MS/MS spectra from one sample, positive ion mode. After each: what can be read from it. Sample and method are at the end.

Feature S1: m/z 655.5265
129.058 : 2.0, 216.107 : 1.4, 285.108 : 1.2, 327.208 : 2.1, 349.210 : 1.7, 377.263 : 2.1 = C21H38NaO4+, 487.356 : 1.3, 589.405 : 5.3, 589.482 : 28.1, 590.395 : 1.7,
590.482 : 10.7, 591.493 : 2.3, 600.500 : 1.7, 652.479 : 1.4, 652.553 : 1.9, 653.355 : 1.3, 653.533 : 24.4, 655.528 : 100.0 = precursor
Best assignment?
Ion formula probably C40H72NaO5+. Another ion of the same compound would help confirm this. RT 9.8 min.

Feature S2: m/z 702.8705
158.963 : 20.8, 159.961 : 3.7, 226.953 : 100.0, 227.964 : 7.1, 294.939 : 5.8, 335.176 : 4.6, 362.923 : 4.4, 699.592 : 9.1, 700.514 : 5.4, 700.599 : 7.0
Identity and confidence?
Probably not a sample metabolite as such: salt cluster ion, C10O10F15Na6+. RT 11.8 min.

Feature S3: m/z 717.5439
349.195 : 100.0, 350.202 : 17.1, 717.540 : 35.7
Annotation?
Likely formula C45H74O5 ([M+Na]+, ion C45H74NaO5+). RT 11.9 min.

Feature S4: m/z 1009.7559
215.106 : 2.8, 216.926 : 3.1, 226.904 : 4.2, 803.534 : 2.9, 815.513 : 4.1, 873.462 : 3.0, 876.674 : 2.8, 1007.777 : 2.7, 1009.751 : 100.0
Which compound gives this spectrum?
Ion formula probably C56H106NaO13+. Another ion of the same compound would help confirm this. RT 10.3 min.

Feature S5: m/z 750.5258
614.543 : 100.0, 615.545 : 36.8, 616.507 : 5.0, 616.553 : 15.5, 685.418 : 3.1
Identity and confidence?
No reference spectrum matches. Formula candidates: C39H77NO10P+, score 0.19. RT 10.0 min.

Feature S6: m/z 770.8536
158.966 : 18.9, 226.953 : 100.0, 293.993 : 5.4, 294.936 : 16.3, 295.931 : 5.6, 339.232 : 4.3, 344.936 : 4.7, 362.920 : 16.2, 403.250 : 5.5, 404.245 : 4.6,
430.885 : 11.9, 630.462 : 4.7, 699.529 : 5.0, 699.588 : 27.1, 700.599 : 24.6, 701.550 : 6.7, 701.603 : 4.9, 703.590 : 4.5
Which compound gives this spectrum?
Probably not a sample metabolite as such: salt cluster ion, C11H7O18F6Na10+. A better scan would help confirm this. RT 12.0 min.

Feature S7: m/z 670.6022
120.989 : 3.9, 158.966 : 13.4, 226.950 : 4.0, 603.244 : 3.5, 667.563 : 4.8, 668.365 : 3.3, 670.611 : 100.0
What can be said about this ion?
Likely inorganic or metal-containing ion. A better scan would help confirm this. RT 11.5 min.

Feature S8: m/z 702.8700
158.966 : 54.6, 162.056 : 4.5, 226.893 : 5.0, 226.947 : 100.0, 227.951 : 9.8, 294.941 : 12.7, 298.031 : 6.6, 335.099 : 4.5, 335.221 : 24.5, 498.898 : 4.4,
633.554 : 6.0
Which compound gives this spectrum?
Probably not a sample metabolite as such: salt cluster ion, C10O10F15Na6+. RT 12.0 min.

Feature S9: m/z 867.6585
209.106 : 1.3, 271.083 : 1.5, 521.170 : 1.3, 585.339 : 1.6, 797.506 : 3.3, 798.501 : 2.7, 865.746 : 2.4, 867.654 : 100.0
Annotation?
Ion formula probably C49H92N2O8P+. A better scan would help confirm this. RT 9.9 min.

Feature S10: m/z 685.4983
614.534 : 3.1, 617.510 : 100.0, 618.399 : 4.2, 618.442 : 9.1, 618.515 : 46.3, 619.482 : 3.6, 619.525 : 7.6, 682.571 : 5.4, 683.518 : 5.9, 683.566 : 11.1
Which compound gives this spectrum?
Likely siloxane background ion. A better scan would help confirm this. RT 10.3 min.

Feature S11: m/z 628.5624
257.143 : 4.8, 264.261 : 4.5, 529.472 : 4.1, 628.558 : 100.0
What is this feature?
Ion formula probably C39H75NNaO3+. Another ion of the same compound would help confirm this. RT 10.3 min.

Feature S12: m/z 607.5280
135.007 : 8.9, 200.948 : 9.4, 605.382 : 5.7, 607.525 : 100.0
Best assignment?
Likely inorganic or metal-containing ion. A better scan would help confirm this. RT 10.8 min.

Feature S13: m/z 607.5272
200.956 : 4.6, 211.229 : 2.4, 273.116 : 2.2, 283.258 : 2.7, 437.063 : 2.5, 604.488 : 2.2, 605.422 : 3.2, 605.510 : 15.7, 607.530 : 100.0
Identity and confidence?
Ion formula probably C38H71O5+. Another ion of the same compound would help confirm this. RT 10.5 min.

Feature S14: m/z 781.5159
146.983 : 5.8, 158.965 : 10.8, 161.133 : 6.4 = C12H17+, 184.070 : 4.9, 642.580 : 37.3, 643.572 : 22.1, 644.589 : 12.7, 645.395 : 5.2 = C32H63KO8P+ (loss of C10H16), 645.547 : 100.0, 646.549 : 44.9,
647.504 : 7.8, 647.560 : 7.7 = C41H75O5+ (loss of CH4KO3P), 713.562 : 4.6, 723.521 : 4.6, 778.436 : 5.8, 779.469 : 4.8, 779.521 : 6.8
Annotation?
Ion formula probably C42H79KO8P+. Another ion of the same compound would help confirm this. RT 10.9 min.

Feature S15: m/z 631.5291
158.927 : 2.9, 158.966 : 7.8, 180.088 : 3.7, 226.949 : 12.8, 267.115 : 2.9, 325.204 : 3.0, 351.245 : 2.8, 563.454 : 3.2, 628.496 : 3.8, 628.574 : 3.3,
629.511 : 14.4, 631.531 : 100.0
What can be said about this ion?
Likely inorganic or metal-containing ion. A better scan would help confirm this. RT 10.2 min.

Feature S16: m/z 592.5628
196.207 : 9.6 = C13H26N+, 208.206 : 100.0 = C14H26N+, 209.209 : 16.9, 226.216 : 22.9 = C14H28NO+, 227.217 : 3.6, 236.238 : 13.2 = C16H30N+, 254.248 : 4.1 = C16H32NO+
Which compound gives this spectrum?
Tentatively the lipid Cer 38:2;O2 (C38H73NO3, [M+H]+). RT 9.9 min.

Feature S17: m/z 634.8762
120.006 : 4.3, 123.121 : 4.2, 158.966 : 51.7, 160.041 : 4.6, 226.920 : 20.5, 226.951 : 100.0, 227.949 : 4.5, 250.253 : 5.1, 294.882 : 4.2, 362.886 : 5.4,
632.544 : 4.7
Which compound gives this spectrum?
Likely inorganic or metal-containing ion. RT 11.4 min.

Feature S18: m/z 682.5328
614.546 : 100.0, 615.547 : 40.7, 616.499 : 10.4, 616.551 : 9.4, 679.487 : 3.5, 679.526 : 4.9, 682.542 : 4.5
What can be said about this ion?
Likely inorganic or metal-containing ion. RT 10.0 min.

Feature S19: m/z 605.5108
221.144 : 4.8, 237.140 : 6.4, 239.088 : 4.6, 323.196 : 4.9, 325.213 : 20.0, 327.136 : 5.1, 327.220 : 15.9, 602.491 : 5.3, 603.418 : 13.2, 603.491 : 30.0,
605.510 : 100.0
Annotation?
Ion formula probably C38H69O5+. Another ion of the same compound would help confirm this. RT 10.0 min.

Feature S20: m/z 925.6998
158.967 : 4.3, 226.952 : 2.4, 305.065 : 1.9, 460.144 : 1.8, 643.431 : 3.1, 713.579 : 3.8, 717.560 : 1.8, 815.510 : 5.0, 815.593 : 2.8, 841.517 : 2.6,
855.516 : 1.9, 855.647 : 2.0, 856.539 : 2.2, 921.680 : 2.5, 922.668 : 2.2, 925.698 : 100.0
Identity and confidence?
Ion formula probably C52H98N2O9P+. A better scan would help confirm this. RT 10.0 min.

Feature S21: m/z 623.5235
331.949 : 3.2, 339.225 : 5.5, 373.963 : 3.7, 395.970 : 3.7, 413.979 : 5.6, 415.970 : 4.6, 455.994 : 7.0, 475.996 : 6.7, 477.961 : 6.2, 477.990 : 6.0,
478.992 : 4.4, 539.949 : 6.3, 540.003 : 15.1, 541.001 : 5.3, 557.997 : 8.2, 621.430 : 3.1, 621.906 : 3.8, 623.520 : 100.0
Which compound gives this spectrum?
Likely inorganic or metal-containing ion. A better scan would help confirm this. RT 10.1 min.

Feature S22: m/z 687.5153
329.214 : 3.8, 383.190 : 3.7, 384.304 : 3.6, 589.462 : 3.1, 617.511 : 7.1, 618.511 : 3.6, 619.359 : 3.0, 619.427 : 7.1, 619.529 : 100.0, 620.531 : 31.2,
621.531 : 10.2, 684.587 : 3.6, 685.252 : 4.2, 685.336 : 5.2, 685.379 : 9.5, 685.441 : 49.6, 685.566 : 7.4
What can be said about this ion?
Likely inorganic or metal-containing ion. RT 10.8 min.

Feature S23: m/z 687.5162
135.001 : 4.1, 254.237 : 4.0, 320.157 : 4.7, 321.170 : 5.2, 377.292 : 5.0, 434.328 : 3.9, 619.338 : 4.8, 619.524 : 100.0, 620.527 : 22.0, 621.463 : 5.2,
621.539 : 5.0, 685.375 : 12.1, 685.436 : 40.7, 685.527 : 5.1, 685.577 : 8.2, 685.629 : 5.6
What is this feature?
Likely inorganic or metal-containing ion. RT 10.9 min.

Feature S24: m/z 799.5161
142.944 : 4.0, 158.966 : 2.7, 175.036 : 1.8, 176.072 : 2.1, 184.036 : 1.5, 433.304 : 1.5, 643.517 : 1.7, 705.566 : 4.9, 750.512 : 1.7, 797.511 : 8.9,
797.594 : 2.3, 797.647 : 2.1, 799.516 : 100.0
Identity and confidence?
Ion formula probably C45H77NaO8P+. Another ion of the same compound would help confirm this. RT 10.3 min.

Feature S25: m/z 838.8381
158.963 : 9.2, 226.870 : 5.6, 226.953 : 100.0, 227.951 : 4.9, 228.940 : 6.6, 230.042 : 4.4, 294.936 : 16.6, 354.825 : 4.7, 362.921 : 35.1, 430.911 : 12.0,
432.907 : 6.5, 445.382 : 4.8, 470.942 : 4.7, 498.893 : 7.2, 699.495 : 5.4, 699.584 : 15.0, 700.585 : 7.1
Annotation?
Probably not a sample metabolite as such: salt cluster ion, C12H8O20F6Na11+. RT 12.0 min.

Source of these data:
Source given for the study: animalia
MS platform: maXis
Preparation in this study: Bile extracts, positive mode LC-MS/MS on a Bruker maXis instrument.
Material: bile
Method: positive mode LC-MS/MS, maXis
Title: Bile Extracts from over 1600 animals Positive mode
